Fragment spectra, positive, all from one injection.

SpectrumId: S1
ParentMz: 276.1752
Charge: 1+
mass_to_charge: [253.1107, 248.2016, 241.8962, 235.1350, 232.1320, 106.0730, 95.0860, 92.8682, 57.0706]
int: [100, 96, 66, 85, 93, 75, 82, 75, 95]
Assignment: Ion formula C20H22N+; adduct and structure open. This scan alone may not settle the call. Retention 6.8 min.

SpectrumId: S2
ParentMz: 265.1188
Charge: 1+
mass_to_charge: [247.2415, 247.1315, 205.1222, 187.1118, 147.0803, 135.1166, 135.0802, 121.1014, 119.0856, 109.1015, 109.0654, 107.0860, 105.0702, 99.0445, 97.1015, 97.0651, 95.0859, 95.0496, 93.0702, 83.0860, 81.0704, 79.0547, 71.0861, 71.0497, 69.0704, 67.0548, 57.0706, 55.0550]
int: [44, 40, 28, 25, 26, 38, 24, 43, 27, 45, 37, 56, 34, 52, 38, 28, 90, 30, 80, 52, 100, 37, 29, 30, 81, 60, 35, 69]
ion: [null, null, null, null, "C10H11O+", "C10H15+", "C9H11O+", "C9H13+", "C9H11+", "C8H13+", "C7H9O+", "C8H11+", "C8H9+", "C5H7O2+", "C7H13+", "C6H9O+", "C7H11+", "C6H7O+", "C7H9+", "C6H11+", "C6H9+", "C6H7+", "C5H11+", "C4H7O+", "C5H9+", "C5H7+", "C4H9+", "C4H7+"]
Assignment: Ion formula C13H17N2O4+; adduct and structure open. This scan alone may not settle the call. Retention 7.0 min.

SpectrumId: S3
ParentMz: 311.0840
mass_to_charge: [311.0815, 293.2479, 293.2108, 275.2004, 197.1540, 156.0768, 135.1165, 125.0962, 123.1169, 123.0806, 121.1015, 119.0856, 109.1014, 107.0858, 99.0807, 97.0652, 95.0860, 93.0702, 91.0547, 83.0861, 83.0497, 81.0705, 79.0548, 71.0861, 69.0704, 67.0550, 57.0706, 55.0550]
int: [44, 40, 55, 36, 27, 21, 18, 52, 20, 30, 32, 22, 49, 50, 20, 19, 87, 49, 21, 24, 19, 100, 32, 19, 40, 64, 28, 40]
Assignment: Fragments with one fitting formula: 119.0856 C9H11+, 109.1014 C8H13+, 107.0858 C8H11+, 95.0860 C7H11+, 93.0702 C7H9+, 91.0547 C7H7+, 83.0861 C6H11+, 83.0497 C5H7O+, 81.0705 C6H9+, 79.0548 C6H7+, 71.0861 C5H11+, 69.0704 C5H9+, 67.0550 C5H7+, 57.0706 C4H9+, 55.0550 C4H7+. Ranked ion formulas (unconfirmed): C18H16O3P+ (score 0.45, explains 77%); C19H16ClO2+ (score 0.12, explains 77%). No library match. Retention 7.2 min.

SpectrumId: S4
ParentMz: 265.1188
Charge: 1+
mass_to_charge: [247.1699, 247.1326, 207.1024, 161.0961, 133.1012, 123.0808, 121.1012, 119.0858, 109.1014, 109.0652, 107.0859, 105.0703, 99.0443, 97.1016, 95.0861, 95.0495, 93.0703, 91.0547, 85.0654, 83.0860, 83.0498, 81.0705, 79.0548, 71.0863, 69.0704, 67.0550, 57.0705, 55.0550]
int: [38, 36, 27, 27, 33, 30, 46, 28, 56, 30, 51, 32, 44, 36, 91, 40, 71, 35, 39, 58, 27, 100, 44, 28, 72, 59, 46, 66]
ion: [null, null, "C12H15O3+", "C11H13O+", "C10H13+", "C8H11O+", "C9H13+", "C9H11+", "C8H13+", "C7H9O+", "C8H11+", "C8H9+", "C5H7O2+", "C7H13+", "C7H11+", "C6H7O+", "C7H9+", "C7H7+", "C5H9O+", "C6H11+", "C5H7O+", "C6H9+", "C6H7+", "C5H11+", "C5H9+", "C5H7+", "C4H9+", "C4H7+"]
Assignment: Ion formula C13H17N2O4+; adduct and structure open. This scan alone may not settle the call. Retention 7.4 min.

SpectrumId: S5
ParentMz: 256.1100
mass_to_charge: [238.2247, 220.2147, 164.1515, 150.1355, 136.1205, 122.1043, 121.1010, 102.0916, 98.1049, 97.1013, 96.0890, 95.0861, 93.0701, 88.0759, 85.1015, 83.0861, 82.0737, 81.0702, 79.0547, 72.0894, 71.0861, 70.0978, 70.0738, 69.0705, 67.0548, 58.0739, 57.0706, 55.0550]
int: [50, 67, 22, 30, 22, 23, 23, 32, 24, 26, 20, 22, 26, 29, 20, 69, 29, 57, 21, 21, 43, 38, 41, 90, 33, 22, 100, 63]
ion: [null, null, null, null, null, null, "C9H13+", "C5H12NO+", null, "C7H13+", null, "C7H11+", "C7H9+", "C4H10NO+", "C6H13+", "C6H11+", null, "C6H9+", "C6H7+", null, "C5H11+", null, null, "C5H9+", "C5H7+", null, "C4H9+", "C4H7+"]
Assignment: C13H19ClNO2+; most likely C13H18ClNO2 as [M+H]+. No structure assigned. This scan alone may not settle the call. Retention 7.8 min.

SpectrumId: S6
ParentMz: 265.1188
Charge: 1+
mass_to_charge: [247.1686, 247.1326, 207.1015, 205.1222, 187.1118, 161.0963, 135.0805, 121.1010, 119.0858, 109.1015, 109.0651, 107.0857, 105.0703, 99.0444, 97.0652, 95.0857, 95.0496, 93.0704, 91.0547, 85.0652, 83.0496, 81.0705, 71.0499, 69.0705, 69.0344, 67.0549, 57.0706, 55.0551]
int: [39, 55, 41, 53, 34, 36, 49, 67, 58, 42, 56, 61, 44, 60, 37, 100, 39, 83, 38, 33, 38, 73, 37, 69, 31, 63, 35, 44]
ion: [null, null, "C12H15O3+", null, null, "C11H13O+", "C9H11O+", "C9H13+", "C9H11+", "C8H13+", "C7H9O+", "C8H11+", "C8H9+", "C5H7O2+", "C6H9O+", "C7H11+", "C6H7O+", "C7H9+ from *Cc1ccccc1", "C7H7+ benzyl/tropylium", "C5H9O+", "C5H7O+", "C6H9+", "C4H7O+", "C5H9+", "C4H5O+", "C5H7+", "C4H9+", "C4H7+"]
Assignment: [M+H]+ of C13H16N2O4, probably Phenylacetylglutamine, NC(=O)CCC(NC(=O)Cc1ccccc1)C(=O)O. Class: Carboxylic acids and derivatives. This scan alone may not settle the call. Retention 8.0 min.
Structure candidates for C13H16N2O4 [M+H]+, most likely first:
75% Phenylacetylglutamine, NC(=O)CCC(NC(=O)Cc1ccccc1)C(=O)O
25% something else

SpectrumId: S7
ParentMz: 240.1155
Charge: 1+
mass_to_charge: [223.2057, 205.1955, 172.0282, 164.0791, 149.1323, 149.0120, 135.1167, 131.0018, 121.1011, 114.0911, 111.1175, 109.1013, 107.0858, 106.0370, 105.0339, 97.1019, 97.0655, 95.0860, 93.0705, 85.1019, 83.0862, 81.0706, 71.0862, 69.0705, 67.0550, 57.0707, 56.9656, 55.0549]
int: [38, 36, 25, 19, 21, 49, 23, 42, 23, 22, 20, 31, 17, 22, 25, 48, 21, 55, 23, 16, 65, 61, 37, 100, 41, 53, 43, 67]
ion: [null, null, null, null, "C11H17+", null, "C10H15+", null, "C9H13+", "C6H12NO+", "C8H15+", "C8H13+", "C8H11+", null, "C7H5O+", "C7H13+", "C6H9O+", "C7H11+", "C7H9+", "C6H13+", "C6H11+", "C6H9+", "C5H11+", "C5H9+", "C5H7+", "C4H9+", null, "C4H7+"]
Assignment: Ion formula probably C13H19ClNO+. This scan alone may not settle the call. Retention 8.6 min.

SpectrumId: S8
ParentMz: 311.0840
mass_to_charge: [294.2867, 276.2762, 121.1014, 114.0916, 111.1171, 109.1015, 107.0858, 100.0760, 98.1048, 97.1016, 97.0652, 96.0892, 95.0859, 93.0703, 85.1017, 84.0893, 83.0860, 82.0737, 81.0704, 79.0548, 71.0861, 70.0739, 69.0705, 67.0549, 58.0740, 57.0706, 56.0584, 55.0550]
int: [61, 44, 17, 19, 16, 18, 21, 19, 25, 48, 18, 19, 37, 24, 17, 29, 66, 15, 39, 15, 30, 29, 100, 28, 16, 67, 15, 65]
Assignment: Fragments with one fitting formula: 109.1015 C8H13+, 107.0858 C8H11+, 97.1016 C7H13+, 95.0859 C7H11+, 93.0703 C7H9+, 85.1017 C6H13+, 83.0860 C6H11+, 81.0704 C6H9+, 79.0548 C6H7+, 71.0861 C5H11+, 69.0705 C5H9+, 67.0549 C5H7+, 57.0706 C4H9+, 55.0550 C4H7+. No confident formula. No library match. Retention 8.6 min.

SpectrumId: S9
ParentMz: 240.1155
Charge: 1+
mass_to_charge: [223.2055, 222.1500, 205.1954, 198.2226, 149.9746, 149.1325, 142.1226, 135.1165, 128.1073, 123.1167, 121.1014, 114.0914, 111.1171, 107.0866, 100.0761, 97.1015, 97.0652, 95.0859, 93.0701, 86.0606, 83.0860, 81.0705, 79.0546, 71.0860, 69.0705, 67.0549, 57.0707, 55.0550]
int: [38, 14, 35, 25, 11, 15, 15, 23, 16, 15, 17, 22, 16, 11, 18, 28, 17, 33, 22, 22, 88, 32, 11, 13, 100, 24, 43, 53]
ion: [null, null, null, null, null, "C11H17+", "C8H16NO+", "C10H15+", "C7H14NO+", "C9H15+", "C9H13+", "C6H12NO+", "C8H15+", "C8H11+", "C5H10NO+", "C7H13+", "C6H9O+", "C7H11+", "C7H9+", "C4H8NO+", "C6H11+", "C6H9+", "C6H7+", "C5H11+", "C5H9+", "C5H7+", "C4H9+", "C4H7+"]
Assignment: Ion formula probably C13H19ClNO+. Retention 9.2 min.

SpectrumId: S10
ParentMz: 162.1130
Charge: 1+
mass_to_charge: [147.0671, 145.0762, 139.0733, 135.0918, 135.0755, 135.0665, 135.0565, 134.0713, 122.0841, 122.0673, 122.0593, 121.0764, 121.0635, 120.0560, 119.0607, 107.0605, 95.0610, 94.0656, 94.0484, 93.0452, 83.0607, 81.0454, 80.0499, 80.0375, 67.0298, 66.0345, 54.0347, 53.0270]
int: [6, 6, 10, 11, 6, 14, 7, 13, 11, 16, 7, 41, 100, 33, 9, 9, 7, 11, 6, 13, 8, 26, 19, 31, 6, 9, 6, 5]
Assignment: Ion formula C7H16NO3+; adduct and structure open. This scan alone may not settle the call. Some main peaks are unassigned, so the spectrum may be mixed. Retention 9.6 min.

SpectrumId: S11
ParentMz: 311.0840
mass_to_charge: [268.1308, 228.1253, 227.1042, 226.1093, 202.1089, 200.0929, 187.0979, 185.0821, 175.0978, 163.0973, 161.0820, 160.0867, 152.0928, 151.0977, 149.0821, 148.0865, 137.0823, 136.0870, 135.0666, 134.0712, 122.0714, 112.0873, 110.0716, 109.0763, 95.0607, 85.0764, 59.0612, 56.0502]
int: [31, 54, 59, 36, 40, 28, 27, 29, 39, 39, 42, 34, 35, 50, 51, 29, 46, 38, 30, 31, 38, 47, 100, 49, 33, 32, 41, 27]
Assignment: Fragments with one fitting formula: 148.0865 C8H10N3+, 109.0763 C6H9N2+, 95.0607 C5H7N2+, 85.0764 C4H9N2+, 59.0612 C2H7N2+, 56.0502 C3H6N+. No confident formula. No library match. Retention 10.1 min.

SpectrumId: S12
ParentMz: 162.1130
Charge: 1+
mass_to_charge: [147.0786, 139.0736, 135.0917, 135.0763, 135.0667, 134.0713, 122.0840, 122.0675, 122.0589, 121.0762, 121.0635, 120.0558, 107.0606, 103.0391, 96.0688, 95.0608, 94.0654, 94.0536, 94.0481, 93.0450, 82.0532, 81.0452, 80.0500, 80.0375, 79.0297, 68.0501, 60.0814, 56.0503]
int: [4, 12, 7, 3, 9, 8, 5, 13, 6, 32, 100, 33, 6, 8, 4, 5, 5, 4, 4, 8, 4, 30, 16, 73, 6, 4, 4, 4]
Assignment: Ion formula C7H16NO3+; adduct and structure open. This scan alone may not settle the call. Some main peaks are unassigned, so the spectrum may be mixed. Retention 10.6 min.

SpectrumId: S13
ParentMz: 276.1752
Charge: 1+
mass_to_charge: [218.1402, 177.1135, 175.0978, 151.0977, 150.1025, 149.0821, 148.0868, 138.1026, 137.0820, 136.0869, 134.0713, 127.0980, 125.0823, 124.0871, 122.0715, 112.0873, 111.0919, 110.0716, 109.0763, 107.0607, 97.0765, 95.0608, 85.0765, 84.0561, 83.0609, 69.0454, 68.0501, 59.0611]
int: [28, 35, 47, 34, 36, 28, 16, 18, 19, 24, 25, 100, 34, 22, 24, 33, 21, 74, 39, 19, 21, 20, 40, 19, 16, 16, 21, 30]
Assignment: Fragments with one fitting formula: 111.0919 C6H11N2+, 97.0765 C5H9N2+, 85.0765 C4H9N2+, 83.0609 C4H7N2+, 69.0454 C3H5N2+, 68.0501 C4H6N+, 59.0611 C2H7N2+. No confident formula. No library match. Retention 11.3 min.

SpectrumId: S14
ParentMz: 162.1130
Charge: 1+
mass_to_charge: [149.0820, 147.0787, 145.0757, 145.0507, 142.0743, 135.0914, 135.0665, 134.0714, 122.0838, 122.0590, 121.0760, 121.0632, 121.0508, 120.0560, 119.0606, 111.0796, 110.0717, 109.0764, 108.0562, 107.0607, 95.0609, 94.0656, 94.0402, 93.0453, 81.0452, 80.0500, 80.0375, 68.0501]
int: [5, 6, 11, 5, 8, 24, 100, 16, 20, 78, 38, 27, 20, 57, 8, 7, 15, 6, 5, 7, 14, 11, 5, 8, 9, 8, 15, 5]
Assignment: Ion formula probably C7H16NO3+. The call may need more than this one scan. Retention 11.4 min.

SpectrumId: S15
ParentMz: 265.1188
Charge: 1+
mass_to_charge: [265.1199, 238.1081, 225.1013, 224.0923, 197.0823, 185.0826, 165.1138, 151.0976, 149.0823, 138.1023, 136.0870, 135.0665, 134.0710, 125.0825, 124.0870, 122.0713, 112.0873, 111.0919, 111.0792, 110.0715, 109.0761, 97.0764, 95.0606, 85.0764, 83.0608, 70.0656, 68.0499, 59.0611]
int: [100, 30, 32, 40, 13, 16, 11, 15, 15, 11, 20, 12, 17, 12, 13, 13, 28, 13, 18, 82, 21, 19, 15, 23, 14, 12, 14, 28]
ion: ["C13H17N2O4+ precursor", "C12H16NO4+", "C11H15NO4+•", "C11H14NO4+", "C10H13O4+", "C12H11NO+•", "C10H15NO+•", null, null, null, null, null, null, null, null, null, null, "C6H11N2+", null, null, "C6H9N2+", "C5H9N2+", "C5H7N2+", "C4H9N2+", "C4H7N2+", "C4H8N+", "C4H6N+", "C2H7N2+"]
Assignment: Ion formula probably C13H17N2O4+. This scan alone may not settle the call. Retention 11.6 min.

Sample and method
Source given for the study: chemicals
Instrument: Q Exactive Plus
Setting: Metal surface
Time: 45 min
Dose: 100 uM
Material: carnitine
Dataset: Swabbing Project Massive Documents data
